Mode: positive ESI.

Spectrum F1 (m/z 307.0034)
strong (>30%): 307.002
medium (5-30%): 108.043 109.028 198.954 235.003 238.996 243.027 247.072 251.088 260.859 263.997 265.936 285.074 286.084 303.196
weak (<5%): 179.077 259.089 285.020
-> Composition C10H9ClN4NaO2S+; not identified further. Another ion of the same compound would help confirm this. It comes off at 2.5 min.

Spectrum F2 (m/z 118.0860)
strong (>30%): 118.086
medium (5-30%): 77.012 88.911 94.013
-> Ion formula probably C5H12NO2+. It comes off at 2.6 min.

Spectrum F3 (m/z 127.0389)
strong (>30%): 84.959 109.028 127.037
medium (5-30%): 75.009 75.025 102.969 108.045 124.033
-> Composition C6H7O3+; not identified further. It comes off at 2.8 min.

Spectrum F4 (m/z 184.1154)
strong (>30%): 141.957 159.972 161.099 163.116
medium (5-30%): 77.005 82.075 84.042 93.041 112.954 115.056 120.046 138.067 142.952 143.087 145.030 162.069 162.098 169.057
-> Ion formula probably C10H18NS+. This scan alone may not settle the call. Much of the strong signal is not assigned to this ion. It comes off at 2.8 min.

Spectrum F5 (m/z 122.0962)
strong (>30%): 105.070 [C8H9+ (NH3 lost)]
medium (5-30%): 79.019 79.053 [C6H7+ (C2H5N lost)] 88.023 90.944 97.953 99.945 103.055 106.074 118.045 122.096 [C8H12N+ (precursor)]
weak (<5%): 105.035 113.963
-> Composition C8H12N+; not identified further. Likely class: Benzene and substituted derivatives. This scan alone may not settle the call. Estimated probability 0.96. It comes off at 2.9 min.

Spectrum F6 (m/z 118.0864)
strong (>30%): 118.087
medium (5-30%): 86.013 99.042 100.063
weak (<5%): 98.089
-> Ion formula probably C5H12NO2+. It comes off at 2.9 min.

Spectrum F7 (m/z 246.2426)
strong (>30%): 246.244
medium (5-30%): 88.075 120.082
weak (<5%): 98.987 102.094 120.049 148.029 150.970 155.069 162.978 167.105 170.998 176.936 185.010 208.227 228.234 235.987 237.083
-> Composition C14H32NO2+; not identified further. It comes off at 3.0 min.

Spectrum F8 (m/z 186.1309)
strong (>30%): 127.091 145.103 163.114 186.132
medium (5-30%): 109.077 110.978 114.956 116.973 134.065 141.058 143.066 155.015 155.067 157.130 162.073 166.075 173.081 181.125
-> Unknown. It comes off at 3.0 min.

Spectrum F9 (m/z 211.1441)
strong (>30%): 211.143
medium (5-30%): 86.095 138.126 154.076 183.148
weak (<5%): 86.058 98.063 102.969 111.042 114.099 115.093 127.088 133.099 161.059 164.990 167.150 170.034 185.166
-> [M+H]+ of C11H18N2O2; a weak lead is Cyclo(proline-leucine), CC(C)CC1NC(=O)C2CCCN2C1=O or something close to it. It comes off at 3.1 min.

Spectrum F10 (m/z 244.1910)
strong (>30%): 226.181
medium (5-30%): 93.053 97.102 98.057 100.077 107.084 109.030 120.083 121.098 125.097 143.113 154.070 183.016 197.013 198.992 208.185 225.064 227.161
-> Composition C13H26NO3+; not identified further. This scan alone may not settle the call. It comes off at 3.1 min.

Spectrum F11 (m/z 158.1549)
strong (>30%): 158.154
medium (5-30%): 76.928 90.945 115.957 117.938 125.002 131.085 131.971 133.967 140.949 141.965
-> Ion formula probably C9H20NO+. This scan alone may not settle the call. It comes off at 3.3 min.

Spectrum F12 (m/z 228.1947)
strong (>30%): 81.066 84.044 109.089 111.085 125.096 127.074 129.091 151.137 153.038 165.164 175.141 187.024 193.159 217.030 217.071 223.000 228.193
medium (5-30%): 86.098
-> Ion formula probably C13H26NO2+. This scan alone may not settle the call. It comes off at 3.4 min.

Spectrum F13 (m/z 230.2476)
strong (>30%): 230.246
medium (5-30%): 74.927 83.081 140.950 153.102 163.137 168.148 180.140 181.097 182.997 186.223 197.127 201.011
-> Ion formula probably C14H32NO+. It comes off at 3.4 min.

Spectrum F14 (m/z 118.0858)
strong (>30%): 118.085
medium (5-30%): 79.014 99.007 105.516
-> Composition C5H12NO2+; not identified further. This scan alone may not settle the call. It comes off at 3.5 min.

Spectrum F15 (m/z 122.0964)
strong (>30%): 105.070 [C8H9+ (NH3 lost)] 122.096 [C8H12N+ (precursor)]
medium (5-30%): 88.022 93.009 95.046 99.947 103.053 104.059 105.049 106.072 113.960 117.950
-> Composition C8H12N+; not identified further. Likely class: Benzene and substituted derivatives. This scan alone may not settle the call. Estimated probability 0.95. It comes off at 3.5 min.

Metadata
Mass spectrometer: maXis
Study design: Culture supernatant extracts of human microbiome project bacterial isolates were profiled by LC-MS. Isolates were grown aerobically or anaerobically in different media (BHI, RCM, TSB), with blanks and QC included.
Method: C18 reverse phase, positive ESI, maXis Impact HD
Run type: blank
Dataset: HMP cultures full set
Repository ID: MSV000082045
